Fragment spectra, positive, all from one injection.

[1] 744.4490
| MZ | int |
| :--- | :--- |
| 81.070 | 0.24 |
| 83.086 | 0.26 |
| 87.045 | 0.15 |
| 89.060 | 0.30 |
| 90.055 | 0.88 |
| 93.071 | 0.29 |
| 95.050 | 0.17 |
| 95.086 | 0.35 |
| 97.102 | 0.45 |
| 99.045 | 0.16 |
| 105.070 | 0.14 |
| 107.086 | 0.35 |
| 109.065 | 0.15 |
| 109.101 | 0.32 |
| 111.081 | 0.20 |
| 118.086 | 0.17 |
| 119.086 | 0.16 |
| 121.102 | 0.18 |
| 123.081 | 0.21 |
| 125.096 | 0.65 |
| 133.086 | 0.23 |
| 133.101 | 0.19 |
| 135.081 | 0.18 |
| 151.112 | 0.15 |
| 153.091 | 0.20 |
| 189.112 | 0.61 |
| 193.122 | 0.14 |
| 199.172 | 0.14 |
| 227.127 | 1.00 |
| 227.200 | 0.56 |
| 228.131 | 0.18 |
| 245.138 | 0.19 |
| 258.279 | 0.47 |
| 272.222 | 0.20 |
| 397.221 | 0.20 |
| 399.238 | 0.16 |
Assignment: Low-mass fragments fit 151.112 C10H15O+, 135.081 C9H11O+, 133.101 C10H13+, 133.086 C6H13O3+, 125.096 C8H13O+, 123.081 C8H11O+, 121.102 C9H13+, 119.086 C9H11+, 118.086 C5H12NO2+, 111.081 C7H11O+, 109.101 C8H13+, 109.065 C7H9O+, 107.086 C8H11+, 105.070 C8H9+, 99.045 C5H7O2+, 97.102 C7H13+, 95.086 C7H11+, 95.050 C6H7O+, 90.055 C3H8NO2+, 89.060 C4H9O2+, 87.045 C4H7O2+, 83.086 C6H11+, 81.070 C6H9+. Commonly read as 133.086 (polyethylene glycol unit), 89.060 (polyethylene glycol unit), though other structures fit. Retention time: 5.2 min.

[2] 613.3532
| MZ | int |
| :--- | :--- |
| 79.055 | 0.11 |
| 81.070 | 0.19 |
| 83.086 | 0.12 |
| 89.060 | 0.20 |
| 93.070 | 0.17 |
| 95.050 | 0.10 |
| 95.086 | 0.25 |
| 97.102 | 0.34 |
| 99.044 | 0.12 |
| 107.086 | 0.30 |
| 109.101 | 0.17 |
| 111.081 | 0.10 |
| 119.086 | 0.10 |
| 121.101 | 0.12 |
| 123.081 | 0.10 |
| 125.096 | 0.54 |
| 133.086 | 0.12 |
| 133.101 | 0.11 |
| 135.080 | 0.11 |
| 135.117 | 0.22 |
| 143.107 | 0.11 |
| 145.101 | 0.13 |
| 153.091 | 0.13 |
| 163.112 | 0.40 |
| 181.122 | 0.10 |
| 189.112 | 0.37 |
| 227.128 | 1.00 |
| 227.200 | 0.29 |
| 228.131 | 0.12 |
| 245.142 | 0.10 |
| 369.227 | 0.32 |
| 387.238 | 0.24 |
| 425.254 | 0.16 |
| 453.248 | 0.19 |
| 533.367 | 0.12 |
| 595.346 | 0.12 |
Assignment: Low-mass fragments fit 163.112 C11H15O+, 145.101 C11H13+, 143.107 C8H15O2+, 135.117 C10H15+, 135.080 C9H11O+, 133.101 C10H13+, 133.086 C6H13O3+, 125.096 C8H13O+, 123.081 C8H11O+, 121.101 C9H13+, 119.086 C9H11+, 111.081 C7H11O+, 109.101 C8H13+, 107.086 C8H11+, 99.044 C5H7O2+, 97.102 C7H13+, 95.086 C7H11+, 95.050 C6H7O+, 93.070 C7H9+, 89.060 C4H9O2+, 83.086 C6H11+, 81.070 C6H9+, 79.055 C6H7+. Commonly read as 89.060 (polyethylene glycol unit), though other structures fit. Retention time: 5.0 min.

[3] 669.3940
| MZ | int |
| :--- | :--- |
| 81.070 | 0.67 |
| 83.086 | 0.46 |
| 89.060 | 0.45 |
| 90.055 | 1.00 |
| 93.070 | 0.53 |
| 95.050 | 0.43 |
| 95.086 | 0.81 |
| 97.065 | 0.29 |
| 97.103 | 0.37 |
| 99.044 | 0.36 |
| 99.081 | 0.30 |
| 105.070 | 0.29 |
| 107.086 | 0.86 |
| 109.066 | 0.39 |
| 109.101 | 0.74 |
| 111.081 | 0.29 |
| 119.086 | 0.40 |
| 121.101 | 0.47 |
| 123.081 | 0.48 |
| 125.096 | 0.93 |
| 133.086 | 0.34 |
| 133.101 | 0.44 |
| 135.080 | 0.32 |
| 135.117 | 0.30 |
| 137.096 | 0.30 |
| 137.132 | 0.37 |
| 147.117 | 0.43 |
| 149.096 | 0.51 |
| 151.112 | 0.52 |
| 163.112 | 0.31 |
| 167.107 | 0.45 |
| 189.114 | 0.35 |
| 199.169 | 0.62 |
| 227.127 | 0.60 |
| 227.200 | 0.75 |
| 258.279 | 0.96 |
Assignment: Low-mass fragments fit 163.112 C11H15O+, 151.112 C10H15O+, 149.096 C10H13O+, 147.117 C11H15+, 137.132 C10H17+, 137.096 C9H13O+, 135.117 C10H15+, 135.080 C9H11O+, 133.101 C10H13+, 133.086 C6H13O3+, 125.096 C8H13O+, 123.081 C8H11O+, 121.101 C9H13+, 119.086 C9H11+, 111.081 C7H11O+, 109.101 C8H13+, 107.086 C8H11+, 105.070 C8H9+, 99.081 C6H11O+, 99.044 C5H7O2+, 97.065 C6H9O+, 95.086 C7H11+, 95.050 C6H7O+, 93.070 C7H9+, 90.055 C3H8NO2+, 89.060 C4H9O2+, 83.086 C6H11+, 81.070 C6H9+. Commonly read as 133.086 (polyethylene glycol unit), 89.060 (polyethylene glycol unit), though other structures fit. Formula candidates: C34H57N2O11+ (95% of fragment height). Retention time: 5.2 min.

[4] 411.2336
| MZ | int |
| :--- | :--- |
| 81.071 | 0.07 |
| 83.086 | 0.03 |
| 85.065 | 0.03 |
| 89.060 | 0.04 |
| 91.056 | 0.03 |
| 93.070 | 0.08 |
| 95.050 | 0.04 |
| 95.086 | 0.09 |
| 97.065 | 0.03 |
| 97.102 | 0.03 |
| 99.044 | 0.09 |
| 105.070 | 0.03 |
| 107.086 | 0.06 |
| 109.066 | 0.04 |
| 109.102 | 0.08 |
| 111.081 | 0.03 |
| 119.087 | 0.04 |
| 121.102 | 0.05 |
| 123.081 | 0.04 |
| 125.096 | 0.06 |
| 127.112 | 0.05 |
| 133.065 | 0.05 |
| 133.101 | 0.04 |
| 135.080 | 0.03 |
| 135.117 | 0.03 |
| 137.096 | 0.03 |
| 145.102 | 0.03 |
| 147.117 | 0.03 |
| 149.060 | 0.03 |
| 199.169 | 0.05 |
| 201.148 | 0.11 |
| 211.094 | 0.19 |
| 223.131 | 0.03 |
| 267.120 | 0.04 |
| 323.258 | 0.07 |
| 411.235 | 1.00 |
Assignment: Best ion formula, uncertain: C20H36NaO7+. Retention time: 5.1 min.
Peak assignments: 411.235 = precursor; 267.120 = C12H20NaO5+; 223.131 = C11H20NaO3+; 211.094 = C9H16NaO4+; 201.148 = C11H21O3+; 199.169 = C12H23O2+; 149.060 = C9H9O2+; 147.117 = C11H15+; 145.102 = C11H13+; 137.096 = C9H13O+; 135.117 = C10H15+; 135.080 = C9H11O+; 133.101 = C10H13+; 133.065 = C9H9O+; 127.112 = C8H15O+; 125.096 = C8H13O+; 123.081 = C8H11O+; 121.102 = C9H13+; 111.081 = C7H11O+; 109.102 = C8H13+; 107.086 = C8H11+; 105.070 = C8H9+; 99.044 = C5H7O2+; 97.102 = C7H13+; 97.065 = C6H9O+; 95.086 = C7H11+; 95.050 = C6H7O+; 93.070 = C7H9+; 89.060 = C4H9O2+; 85.065 = C5H9O+; 83.086 = C6H11+; 81.071 = C6H9+

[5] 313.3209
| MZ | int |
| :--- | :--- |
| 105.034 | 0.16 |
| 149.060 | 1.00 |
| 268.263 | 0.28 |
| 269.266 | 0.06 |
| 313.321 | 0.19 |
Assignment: Best ion formula, uncertain: C19H41N2O+. Some main peaks are unassigned, so the spectrum may be mixed. Retention time: 5.1 min.

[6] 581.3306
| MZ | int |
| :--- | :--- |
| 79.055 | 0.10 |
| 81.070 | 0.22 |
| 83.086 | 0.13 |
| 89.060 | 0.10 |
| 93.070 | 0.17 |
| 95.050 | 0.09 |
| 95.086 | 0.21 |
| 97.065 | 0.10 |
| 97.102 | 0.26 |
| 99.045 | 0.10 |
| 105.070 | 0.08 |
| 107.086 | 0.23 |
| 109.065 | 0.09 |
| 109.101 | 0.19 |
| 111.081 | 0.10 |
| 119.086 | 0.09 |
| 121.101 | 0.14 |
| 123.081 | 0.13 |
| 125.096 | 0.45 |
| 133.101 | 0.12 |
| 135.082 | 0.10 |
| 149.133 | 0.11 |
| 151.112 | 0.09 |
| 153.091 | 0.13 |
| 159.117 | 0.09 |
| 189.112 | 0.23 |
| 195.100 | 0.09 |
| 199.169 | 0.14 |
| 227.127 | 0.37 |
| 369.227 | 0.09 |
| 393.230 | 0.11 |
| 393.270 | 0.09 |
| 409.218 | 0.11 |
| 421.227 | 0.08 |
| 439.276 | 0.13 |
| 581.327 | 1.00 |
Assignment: Best ion formula, uncertain: C29H50NaO10+. This ion alone may not settle the call. Retention time: 5.0 min.
Peak assignments: 581.327 = precursor; 369.227 = C20H33O6+; 227.127 = C12H19O4+; 199.169 = C12H23O2+; 195.100 = C9H16NaO3+; 189.112 = C9H17O4+; 159.117 = C12H15+; 153.091 = C9H13O2+; 151.112 = C10H15O+; 149.133 = C11H17+; 133.101 = C10H13+; 125.096 = C8H13O+; 123.081 = C8H11O+; 121.101 = C9H13+; 119.086 = C9H11+; 111.081 = C7H11O+; 109.101 = C8H13+; 109.065 = C7H9O+; 107.086 = C8H11+; 105.070 = C8H9+; 99.045 = C5H7O2+; 97.102 = C7H13+; 97.065 = C6H9O+; 95.086 = C7H11+; 95.050 = C6H7O+; 93.070 = C7H9+; 89.060 = C4H9O2+; 83.086 = C6H11+; 81.070 = C6H9+; 79.055 = C6H7+

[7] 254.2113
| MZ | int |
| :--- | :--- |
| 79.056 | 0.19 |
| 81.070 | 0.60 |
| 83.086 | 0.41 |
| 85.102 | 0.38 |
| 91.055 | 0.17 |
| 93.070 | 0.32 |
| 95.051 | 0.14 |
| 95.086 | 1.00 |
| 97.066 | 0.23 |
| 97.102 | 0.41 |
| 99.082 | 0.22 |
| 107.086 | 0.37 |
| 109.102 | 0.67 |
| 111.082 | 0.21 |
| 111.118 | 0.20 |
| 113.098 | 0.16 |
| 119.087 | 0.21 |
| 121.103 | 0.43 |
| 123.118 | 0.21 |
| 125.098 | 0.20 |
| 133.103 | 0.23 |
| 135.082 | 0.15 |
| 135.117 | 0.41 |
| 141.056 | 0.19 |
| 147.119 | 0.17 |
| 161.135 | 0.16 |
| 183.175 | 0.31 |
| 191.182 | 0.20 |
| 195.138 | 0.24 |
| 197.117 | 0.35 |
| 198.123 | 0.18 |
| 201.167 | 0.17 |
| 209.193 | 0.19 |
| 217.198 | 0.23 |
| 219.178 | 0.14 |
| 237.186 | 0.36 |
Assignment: Mass differences fit NH3 to 237.186, C3H9N to 195.138. Formula candidates: C15H28NO2+ (66% of fragment height). If C15H28NO2+: peaks explained: 237.186 C15H25O2+, 195.138 C12H19O2+, 183.175 C12H23O+, 135.117 C10H15+, 109.102 C8H13+, 107.086 C8H11+, 97.102 C7H13+, 95.086 C7H11+, 93.070 C7H9+, 85.102 C6H13+, 83.086 C6H11+, 81.070 C6H9+. Retention time: 5.0 min.

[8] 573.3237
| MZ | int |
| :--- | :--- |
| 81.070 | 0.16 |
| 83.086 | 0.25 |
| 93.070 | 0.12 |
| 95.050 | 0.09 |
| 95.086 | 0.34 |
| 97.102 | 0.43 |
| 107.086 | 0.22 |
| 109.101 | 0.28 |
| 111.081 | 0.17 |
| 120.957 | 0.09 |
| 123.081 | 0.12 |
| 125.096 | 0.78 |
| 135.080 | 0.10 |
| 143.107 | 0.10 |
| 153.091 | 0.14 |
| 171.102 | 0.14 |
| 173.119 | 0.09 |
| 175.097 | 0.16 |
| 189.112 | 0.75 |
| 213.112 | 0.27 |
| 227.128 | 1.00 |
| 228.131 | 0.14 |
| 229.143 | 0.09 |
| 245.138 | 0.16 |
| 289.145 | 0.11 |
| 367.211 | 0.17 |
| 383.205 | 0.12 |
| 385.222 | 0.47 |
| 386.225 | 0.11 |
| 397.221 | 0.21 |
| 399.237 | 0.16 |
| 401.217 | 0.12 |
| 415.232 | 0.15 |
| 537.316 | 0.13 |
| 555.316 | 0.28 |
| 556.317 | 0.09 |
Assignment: Best ion formula, uncertain: C25H45N6O9+. The call may need more than this one scan. Retention time: 5.0 min.
Peak assignments: 555.316 = C25H43N6O8+ (H2O lost); 401.217 = C20H33O8+; 399.237 = C21H35O7+; 385.222 = C20H33O7+; 383.205 = C16H27N6O5+; 367.211 = C20H31O6+; 245.138 = C12H21O5+; 229.143 = C12H21O4+; 227.128 = C12H19O4+; 213.112 = C11H17O4+; 189.112 = C9H17O4+; 175.097 = C8H15O4+; 171.102 = C9H15O3+; 153.091 = C9H13O2+; 143.107 = C8H15O2+; 135.080 = C9H11O+; 125.096 = C8H13O+; 123.081 = C8H11O+; 111.081 = C7H11O+; 109.101 = C8H13+; 107.086 = C8H11+; 97.102 = C7H13+; 95.086 = C7H11+; 95.050 = C6H7O+; 93.070 = C7H9+; 83.086 = C6H11+; 81.070 = C6H9+

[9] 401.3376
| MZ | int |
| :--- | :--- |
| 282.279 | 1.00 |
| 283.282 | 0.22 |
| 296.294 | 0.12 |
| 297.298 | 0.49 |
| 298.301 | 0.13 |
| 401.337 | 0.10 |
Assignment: Best ion formula, uncertain: C22H45N2O4+. Retention time: 5.2 min.
Peak assignments: 401.337 = precursor; 296.294 = C19H38NO+; 282.279 = C18H36NO+
Possible structures for C22H44N2O4 [M+H]+ (probability): CCCCCCCCCCCCCCCC(=O)NCCN(CCO)CC(=O)O 45%; something else 55%

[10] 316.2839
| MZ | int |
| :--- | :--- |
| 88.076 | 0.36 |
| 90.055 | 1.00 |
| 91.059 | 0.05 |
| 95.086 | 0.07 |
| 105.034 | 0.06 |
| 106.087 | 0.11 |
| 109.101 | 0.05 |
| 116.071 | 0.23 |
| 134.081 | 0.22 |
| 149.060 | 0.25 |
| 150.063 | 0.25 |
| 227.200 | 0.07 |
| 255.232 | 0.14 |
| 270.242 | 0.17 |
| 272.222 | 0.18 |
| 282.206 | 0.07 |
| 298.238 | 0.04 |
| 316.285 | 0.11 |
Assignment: Best ion formula, uncertain: C18H38NO3+. Retention time: 5.2 min.
Peak assignments: 316.285 = precursor; 272.222 = C15H30NO3+ (C3H8 lost); 270.242 = C16H32NO2+ (C2H6O lost); 255.232 = C16H31O2+ (C2H7NO lost); 227.200 = C14H27O2+ (C4H11NO lost); 134.081 = C5H12NO3+; 116.071 = C5H10NO2+; 109.101 = C8H13+; 106.087 = C4H12NO2+; 95.086 = C7H11+; 90.055 = C3H8NO2+; 88.076 = C4H10NO+

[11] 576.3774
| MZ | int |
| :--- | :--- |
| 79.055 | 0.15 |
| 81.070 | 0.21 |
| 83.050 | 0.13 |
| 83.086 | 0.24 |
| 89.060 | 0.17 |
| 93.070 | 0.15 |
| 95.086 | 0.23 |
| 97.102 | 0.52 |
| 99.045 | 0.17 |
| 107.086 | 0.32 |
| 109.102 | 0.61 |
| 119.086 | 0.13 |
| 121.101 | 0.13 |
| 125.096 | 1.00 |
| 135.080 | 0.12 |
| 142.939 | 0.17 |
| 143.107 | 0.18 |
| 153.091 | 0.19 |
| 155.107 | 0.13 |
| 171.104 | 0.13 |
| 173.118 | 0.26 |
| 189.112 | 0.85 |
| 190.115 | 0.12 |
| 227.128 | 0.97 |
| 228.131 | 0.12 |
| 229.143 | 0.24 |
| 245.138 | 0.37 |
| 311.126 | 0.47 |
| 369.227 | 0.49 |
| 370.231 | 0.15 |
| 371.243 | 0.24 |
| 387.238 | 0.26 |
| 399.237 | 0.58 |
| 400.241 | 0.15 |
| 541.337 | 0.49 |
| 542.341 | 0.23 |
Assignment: Best ion formula, uncertain: C26H58NO10S+. The call may need more than this one scan. Retention time: 5.0 min.
Peak assignments: 245.138 = C12H21O5+; 229.143 = C12H21O4+; 227.128 = C12H19O4+; 189.112 = C9H17O4+; 173.118 = C9H17O3+; 171.104 = C12H13N+•; 155.107 = C9H15O2+; 153.091 = C9H13O2+; 143.107 = C8H15O2+; 135.080 = C9H11O+; 125.096 = C8H13O+; 121.101 = C9H13+; 119.086 = C9H11+; 109.102 = C8H13+; 107.086 = C8H11+; 99.045 = C5H7O2+; 97.102 = C7H13+; 95.086 = C7H11+; 93.070 = C7H9+; 89.060 = C4H9O2+; 83.086 = C6H11+; 83.050 = C5H7O+; 81.070 = C6H9+; 79.055 = C6H7+
Possible structures for C26H54O10S [M+NH4]+ (probability): CCCCCCCCCCCCCCOCCOCCOCCOCCOCCOCCOS(=O)(=O)O 31%; something else 69%

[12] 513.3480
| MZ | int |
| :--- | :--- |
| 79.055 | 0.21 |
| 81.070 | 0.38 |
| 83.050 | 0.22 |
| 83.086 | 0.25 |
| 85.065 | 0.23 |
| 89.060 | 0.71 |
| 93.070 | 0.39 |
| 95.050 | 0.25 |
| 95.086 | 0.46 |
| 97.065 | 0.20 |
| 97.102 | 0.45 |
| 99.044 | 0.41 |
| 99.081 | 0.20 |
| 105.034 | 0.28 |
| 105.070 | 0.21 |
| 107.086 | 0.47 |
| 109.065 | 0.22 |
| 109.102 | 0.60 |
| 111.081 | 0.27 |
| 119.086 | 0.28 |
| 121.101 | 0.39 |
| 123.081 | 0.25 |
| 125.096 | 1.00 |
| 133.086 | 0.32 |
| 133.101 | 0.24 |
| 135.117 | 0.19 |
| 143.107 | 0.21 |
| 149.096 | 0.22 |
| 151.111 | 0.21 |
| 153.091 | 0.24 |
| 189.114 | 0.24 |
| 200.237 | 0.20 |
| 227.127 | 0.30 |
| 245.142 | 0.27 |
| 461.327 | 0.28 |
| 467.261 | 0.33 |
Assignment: Low-mass fragments fit 149.096 C10H13O+, 143.107 C8H15O2+, 135.117 C10H15+, 133.101 C10H13+, 133.086 C6H13O3+, 125.096 C8H13O+, 123.081 C8H11O+, 121.101 C9H13+, 119.086 C9H11+, 111.081 C7H11O+, 109.102 C8H13+, 109.065 C7H9O+, 107.086 C8H11+, 105.070 C8H9+, 99.081 C6H11O+, 99.044 C5H7O2+, 97.102 C7H13+, 97.065 C6H9O+, 95.086 C7H11+, 95.050 C6H7O+, 93.070 C7H9+, 89.060 C4H9O2+, 85.065 C5H9O+, 83.086 C6H11+, 81.070 C6H9+, 79.055 C6H7+. Commonly read as 133.086 (polyethylene glycol unit), 89.060 (polyethylene glycol unit), though other structures fit. Retention time: 5.0 min.

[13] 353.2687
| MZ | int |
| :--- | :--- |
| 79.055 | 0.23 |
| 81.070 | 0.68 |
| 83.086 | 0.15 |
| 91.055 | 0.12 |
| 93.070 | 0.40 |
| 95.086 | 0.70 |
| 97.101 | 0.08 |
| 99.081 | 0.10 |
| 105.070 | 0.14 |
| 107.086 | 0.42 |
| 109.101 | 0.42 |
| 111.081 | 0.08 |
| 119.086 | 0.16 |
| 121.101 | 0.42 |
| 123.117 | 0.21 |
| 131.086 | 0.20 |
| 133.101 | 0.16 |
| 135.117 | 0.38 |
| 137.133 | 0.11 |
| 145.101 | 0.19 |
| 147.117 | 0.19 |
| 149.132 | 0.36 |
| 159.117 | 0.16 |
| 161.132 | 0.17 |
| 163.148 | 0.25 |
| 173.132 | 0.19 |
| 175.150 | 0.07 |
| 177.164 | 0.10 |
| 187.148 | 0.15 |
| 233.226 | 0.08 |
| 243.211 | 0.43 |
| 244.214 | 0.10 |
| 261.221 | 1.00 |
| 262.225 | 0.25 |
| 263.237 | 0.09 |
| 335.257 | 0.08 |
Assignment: A weak lead: MG 18:3, C21H36O4, [M+H]+. Retention time: 5.1 min.
Peak assignments: 335.257 = C21H35O3+ (H2O lost); 263.237 = C18H31O+ (C3H6O3 lost); 261.221 = C18H29O+ (C3H8O3 lost); 243.211 = C18H27+; 233.226 = C17H29+; 187.148 = C14H19+; 177.164 = C13H21+; 173.132 = C13H17+; 163.148 = C12H19+; 161.132 = C12H17+; 159.117 = C12H15+; 149.132 = C11H17+; 147.117 = C11H15+; 145.101 = C11H13+; 137.133 = C10H17+; 135.117 = C10H15+; 133.101 = C10H13+; 131.086 = C10H11+; 123.117 = C9H15+; 121.101 = C9H13+; 119.086 = C9H11+; 111.081 = C7H11O+; 109.101 = C8H13+; 107.086 = C8H11+; 105.070 = C8H9+; 99.081 = C6H11O+; 97.101 = C7H13+; 95.086 = C7H11+; 93.070 = C7H9+; 91.055 = C7H7+; 83.086 = C6H11+; 81.070 = C6H9+; 79.055 = C6H7+

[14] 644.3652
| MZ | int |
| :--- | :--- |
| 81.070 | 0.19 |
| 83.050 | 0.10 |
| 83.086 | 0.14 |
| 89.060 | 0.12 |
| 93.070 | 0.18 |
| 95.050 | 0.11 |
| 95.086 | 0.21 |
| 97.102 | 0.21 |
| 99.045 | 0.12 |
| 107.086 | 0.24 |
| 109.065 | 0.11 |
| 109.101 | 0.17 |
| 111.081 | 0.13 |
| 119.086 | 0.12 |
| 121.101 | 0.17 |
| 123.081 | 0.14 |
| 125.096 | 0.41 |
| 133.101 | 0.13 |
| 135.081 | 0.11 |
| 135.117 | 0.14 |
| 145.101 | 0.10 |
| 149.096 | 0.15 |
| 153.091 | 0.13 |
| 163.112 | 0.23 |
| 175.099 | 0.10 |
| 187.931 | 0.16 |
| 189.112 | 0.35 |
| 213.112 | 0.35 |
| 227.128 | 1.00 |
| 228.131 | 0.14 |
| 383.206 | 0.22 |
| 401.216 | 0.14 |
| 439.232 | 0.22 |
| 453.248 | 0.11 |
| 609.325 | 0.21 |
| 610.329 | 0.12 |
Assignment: Low-mass fragments fit 163.112 C11H15O+, 149.096 C10H13O+, 145.101 C11H13+, 135.117 C10H15+, 135.081 C9H11O+, 133.101 C10H13+, 125.096 C8H13O+, 123.081 C8H11O+, 121.101 C9H13+, 119.086 C9H11+, 111.081 C7H11O+, 109.101 C8H13+, 109.065 C7H9O+, 107.086 C8H11+, 99.045 C5H7O2+, 97.102 C7H13+, 95.086 C7H11+, 95.050 C6H7O+, 93.070 C7H9+, 89.060 C4H9O2+, 83.086 C6H11+, 83.050 C5H7O+, 81.070 C6H9+. Formula candidates: C32H54NO12+ (92% of fragment height). Retention time: 5.0 min.

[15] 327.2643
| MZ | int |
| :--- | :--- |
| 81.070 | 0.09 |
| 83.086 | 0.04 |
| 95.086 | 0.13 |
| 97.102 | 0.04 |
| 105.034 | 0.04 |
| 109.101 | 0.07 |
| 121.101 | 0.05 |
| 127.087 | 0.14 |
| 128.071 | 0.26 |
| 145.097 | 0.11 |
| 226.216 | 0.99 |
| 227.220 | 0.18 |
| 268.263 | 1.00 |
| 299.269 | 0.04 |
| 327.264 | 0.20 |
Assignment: Ion C18H35N2O3+, likely [M+H]+ of C18H34N2O3; structure open. Retention time: 5.0 min.
Peak assignments: 327.264 = precursor; 299.269 = C17H35N2O2+ (CO lost); 268.263 = C17H34NO+ (CHNO2 lost); 226.216 = C14H28NO+; 145.097 = C6H13N2O2+; 128.071 = C6H10NO2+; 127.087 = C6H11N2O+; 121.101 = C9H13+; 109.101 = C8H13+; 105.034 = C7H5O+; 97.102 = C7H13+; 95.086 = C7H11+; 83.086 = C6H11+; 81.070 = C6H9+

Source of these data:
Organism or sample type: Homo sapiens
Instrument: Q Exactive
Preparation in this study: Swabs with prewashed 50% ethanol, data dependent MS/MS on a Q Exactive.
Extract: 50% ethanol swab
Material: skin or object surface swab
Dataset: MS Group 4 Person 4.1 through 4.4
Repository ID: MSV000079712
